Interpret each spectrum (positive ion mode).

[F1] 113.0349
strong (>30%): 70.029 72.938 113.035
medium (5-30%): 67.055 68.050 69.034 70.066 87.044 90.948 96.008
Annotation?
Tentative composition C4H5N2O2+. A better scan would help confirm this. Retention time: 7.1 min.

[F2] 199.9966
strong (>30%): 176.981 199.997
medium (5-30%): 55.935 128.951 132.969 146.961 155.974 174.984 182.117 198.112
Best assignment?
Probably not a sample metabolite as such: iron adduct ion, FeC2H9N4O2Na+. (p = 0.93). Retention time: 7.2 min.

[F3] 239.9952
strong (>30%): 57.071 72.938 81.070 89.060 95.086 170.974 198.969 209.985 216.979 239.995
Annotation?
Likely inorganic or metal-containing ion. (p = 0.80). Retention time: 7.2 min.

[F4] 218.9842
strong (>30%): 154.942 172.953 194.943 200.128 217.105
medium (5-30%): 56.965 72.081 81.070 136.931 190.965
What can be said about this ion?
No confident formula. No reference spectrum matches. Retention time: 7.2 min.

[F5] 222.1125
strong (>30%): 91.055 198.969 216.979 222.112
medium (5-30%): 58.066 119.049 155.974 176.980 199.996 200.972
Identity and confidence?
Tentative composition C12H16NO3+. This spectrum alone may not be enough to confirm it. Some main peaks are unassigned, so the spectrum may be mixed. Retention time: 7.2 min.

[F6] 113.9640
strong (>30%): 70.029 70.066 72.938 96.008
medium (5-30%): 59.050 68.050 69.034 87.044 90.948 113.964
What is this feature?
Probably not a sample metabolite as such: iron adduct ion, FeC2H4NO+. A better scan would help confirm this. (p = 0.94). Retention time: 7.3 min.

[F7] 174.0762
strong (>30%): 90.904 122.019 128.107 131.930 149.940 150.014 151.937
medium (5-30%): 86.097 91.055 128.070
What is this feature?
Tentative composition C7H12NO4+. This spectrum alone may not be enough to confirm it. Some main peaks are unassigned, so the spectrum may be mixed. Retention time: 7.3 min.

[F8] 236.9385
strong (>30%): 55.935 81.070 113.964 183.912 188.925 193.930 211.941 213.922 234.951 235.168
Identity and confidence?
Likely inorganic or metal-containing ion. A better scan would help confirm this. (p = 0.78). Retention time: 7.3 min.

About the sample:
Sample origin: Mus musculus
Mass spectrometer: Q Exactive Plus
Treatment: infected, vehicle (water)
Time: 17 days after infection
Strain: C3H/HeJ
Health: acute Chagas disease
Method: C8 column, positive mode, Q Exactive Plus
Material: oesophagus
Data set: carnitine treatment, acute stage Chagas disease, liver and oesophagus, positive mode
